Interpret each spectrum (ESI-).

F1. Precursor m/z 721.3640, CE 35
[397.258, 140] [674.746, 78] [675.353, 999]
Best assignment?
Best ion formula, uncertain: C34H57O16-. A better scan would help confirm this. tR 72.9 min.

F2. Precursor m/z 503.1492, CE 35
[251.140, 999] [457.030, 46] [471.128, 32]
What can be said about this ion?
Formula candidates: C24H27N2O8S- (40% of fragment height). tR 72.9 min.

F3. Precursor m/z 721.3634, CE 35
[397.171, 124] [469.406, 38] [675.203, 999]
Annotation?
Best ion formula, uncertain: C34H57O16-. A better scan would help confirm this. Some main peaks are unassigned, so the spectrum may be mixed. tR 73.0 min.

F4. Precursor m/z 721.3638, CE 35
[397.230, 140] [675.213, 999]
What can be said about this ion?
Best ion formula, uncertain: C34H57O16-. A better scan would help confirm this. Some main peaks are unassigned, so the spectrum may be mixed. tR 72.9 min.

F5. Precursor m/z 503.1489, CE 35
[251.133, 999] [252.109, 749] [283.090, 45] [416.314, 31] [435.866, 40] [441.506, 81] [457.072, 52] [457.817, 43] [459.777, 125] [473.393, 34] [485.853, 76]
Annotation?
Formula candidates: C24H27N2O8S- (50% of fragment height). tR 73.1 min.

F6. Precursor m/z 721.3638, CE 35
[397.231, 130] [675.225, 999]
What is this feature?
Best ion formula, uncertain: C34H57O16-. A better scan would help confirm this. Some main peaks are unassigned, so the spectrum may be mixed. tR 73.0 min.

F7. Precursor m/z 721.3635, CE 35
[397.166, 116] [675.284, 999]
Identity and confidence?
Best ion formula, uncertain: C34H57O16-. A better scan would help confirm this. Some main peaks are unassigned, so the spectrum may be mixed. tR 73.1 min.

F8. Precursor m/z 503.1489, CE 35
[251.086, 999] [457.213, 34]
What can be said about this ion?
Formula candidates: C32H23O6- (56% of fragment height). Top candidate: [M-H]- of C32H24O6. tR 73.0 min.

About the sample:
Listed for the study as a whole: Petroselinum crispum, blank sample
Acquired on: LTQ-FT (Thermo Fisher Scientific)
Sample metadata: organism: Petroselinum crispum; treatment: cultivation shelf grown; cultivar: Paramount; tissue: shoot
Title: LC-MS analysis of parsley
